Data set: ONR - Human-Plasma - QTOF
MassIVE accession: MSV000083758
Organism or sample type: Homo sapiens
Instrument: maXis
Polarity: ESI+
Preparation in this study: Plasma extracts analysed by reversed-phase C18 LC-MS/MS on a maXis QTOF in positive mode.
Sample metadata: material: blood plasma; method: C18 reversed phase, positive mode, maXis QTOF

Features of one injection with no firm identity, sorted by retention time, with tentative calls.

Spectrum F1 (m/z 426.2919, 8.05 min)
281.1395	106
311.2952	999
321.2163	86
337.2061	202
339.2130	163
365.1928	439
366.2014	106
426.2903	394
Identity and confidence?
Best ion formula, uncertain: C22H42NaO6+. The selected precursor is its M+1 isotope peak.

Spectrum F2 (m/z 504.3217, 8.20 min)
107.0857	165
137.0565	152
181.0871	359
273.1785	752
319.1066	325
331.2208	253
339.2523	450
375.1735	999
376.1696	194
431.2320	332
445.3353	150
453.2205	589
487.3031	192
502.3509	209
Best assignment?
Best ion formula, uncertain: C31H42N3O3+.

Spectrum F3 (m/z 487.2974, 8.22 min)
123.0418	21
263.0475	279	C13H12O4P+
264.0495	34
319.1095	677	C17H20O4P+
320.1127	125
321.1169	29
375.1724	999	C21H28O4P+
376.1764	267
377.1848	49
431.2336	92	C25H36O4P+
432.2377	40
451.3005	34
What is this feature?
Tentatively CC(C)(C)c1cc2c(c(C(C)(C)C)c1)OP(=O)(O)Oc1c(cc(C(C)(C)C)cc1C(C)(C)C)C2 (C29H43O4P, [M+H]+). A better scan would help confirm this.
Possible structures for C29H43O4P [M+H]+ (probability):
  CC(C)(C)c1cc2c(c(C(C)(C)C)c1)OP(=O)(O)Oc1c(cc(C(C)(C)C)cc1C(C)(C)C)C2 0.53
  not listed 0.47

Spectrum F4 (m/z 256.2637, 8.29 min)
74.0609	35	C3H8NO+
83.0855	29	C6H11+
88.0757	117	C4H10NO+
100.0769	47
102.0915	75	C5H12NO+
111.0809	29	C7H11O+
116.1082	28
172.1672	31
256.2634	999	precursor
Best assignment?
[M+H]+ of C16H33NO; probably Palmitamide, CCCCCCCCCCCCCCCC(N)=O or a near isomer. Class: Fatty Acyls.
Possible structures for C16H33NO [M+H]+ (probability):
  Palmitamide, CCCCCCCCCCCCCCCC(N)=O 0.74
  not listed 0.26

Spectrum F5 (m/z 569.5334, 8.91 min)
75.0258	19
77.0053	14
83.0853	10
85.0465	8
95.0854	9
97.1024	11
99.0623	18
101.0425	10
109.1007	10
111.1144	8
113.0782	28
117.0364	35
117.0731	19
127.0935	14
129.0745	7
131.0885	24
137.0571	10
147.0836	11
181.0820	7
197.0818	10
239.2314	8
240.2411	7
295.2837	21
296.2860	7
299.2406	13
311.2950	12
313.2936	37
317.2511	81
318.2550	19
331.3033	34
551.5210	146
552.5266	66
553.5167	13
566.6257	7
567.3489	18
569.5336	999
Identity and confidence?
By mass alone: 109.1007 C8H13+, 95.0854 C7H11+, 83.0853 C6H11+. No confident formula. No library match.

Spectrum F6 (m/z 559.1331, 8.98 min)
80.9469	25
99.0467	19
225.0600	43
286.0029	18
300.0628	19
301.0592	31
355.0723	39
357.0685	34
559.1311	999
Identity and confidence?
Likely siloxane background ion. A better scan would help confirm this.

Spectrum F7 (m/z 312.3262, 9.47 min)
102.0912	52	C5H12NO+
116.1069	46	C6H14NO+
184.8930	33
312.3259	999	precursor
Which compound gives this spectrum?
C20H42NO+; most likely C20H41NO as [M+H]+. No structure assigned.

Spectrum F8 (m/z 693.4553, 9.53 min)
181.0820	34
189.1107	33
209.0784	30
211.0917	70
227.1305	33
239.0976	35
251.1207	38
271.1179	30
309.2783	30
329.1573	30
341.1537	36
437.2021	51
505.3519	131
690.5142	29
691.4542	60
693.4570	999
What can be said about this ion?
Ion formula C37H66NaO10+; adduct and structure open. A better scan would help confirm this.

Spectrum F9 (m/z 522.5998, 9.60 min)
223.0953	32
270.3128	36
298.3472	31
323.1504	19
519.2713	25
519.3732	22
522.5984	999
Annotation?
Ion formula C36H76N+; adduct and structure open. A better scan would help confirm this.

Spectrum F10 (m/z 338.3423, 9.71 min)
69.0709	273	C5H9+
79.0555	157
81.0707	350	C6H9+
83.0857	602	C6H11+
85.1026	146
93.0702	330	C7H9+
95.0856	374	C7H11+
97.0649	560	C6H9O+
97.1017	999	C7H13+
100.0769	281
107.0855	333	C8H11+
109.1013	394	C8H13+
111.0794	343
111.1168	254	C8H15+
114.0911	252	C6H12NO+
121.1012	579	C9H13+
125.0973	207
128.1072	341	C7H14NO+
135.1164	676	C10H15+
139.1122	395	C9H15O+
142.1215	197
149.1327	677	C11H17+
153.1272	218	C10H17O+
156.1396	109
163.1491	311	C12H19+
170.1529	243
177.1663	165
184.1722	225
184.8873	214
191.1795	135
226.2162	135	C14H28NO+
240.2307	123
296.3315	236	C20H42N+
303.3047	457	C22H39+
321.3150	233	C22H41O+
338.3423	712	precursor
Annotation?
C22H44NO+; most likely C22H43NO as [M+H]+. No structure assigned. Class: Fatty Acyls.

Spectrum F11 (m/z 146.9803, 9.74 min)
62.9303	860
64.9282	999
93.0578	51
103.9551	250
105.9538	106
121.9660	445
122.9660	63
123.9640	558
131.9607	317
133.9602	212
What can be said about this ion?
Likely inorganic or metal-containing ion.

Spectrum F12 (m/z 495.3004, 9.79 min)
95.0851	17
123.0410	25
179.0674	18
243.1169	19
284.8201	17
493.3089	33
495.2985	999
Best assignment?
Best ion formula, uncertain: C33H39N2O2+. A better scan would help confirm this.

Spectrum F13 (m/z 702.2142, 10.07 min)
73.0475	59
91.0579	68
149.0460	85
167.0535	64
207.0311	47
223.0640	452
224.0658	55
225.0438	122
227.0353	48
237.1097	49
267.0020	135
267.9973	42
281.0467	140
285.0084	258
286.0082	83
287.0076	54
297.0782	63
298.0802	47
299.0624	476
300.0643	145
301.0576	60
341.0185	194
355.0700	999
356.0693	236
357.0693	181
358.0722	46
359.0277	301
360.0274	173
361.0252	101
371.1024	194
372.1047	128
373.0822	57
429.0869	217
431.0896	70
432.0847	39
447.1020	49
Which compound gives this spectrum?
Likely siloxane background ion.

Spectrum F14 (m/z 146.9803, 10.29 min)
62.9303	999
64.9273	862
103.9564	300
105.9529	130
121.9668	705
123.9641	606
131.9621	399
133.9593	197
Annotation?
Likely inorganic or metal-containing ion.

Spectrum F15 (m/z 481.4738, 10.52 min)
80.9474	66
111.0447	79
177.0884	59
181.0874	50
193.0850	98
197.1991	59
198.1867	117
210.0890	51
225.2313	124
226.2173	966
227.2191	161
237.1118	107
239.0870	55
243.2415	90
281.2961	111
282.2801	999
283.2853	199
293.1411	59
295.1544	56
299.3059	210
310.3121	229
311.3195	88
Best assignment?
By mass alone: 111.0447 C6H7O2+. Ranked ion formulas (unconfirmed): C30H61N2O2+ (43% of fragment height). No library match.

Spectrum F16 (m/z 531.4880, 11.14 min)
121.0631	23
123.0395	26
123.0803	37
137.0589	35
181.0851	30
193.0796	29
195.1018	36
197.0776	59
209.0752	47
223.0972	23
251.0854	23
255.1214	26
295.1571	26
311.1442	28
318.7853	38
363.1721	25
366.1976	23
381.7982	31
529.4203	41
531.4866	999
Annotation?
Ion formula C32H64N2NaO2+; adduct and structure open. This ion alone may not settle the call.
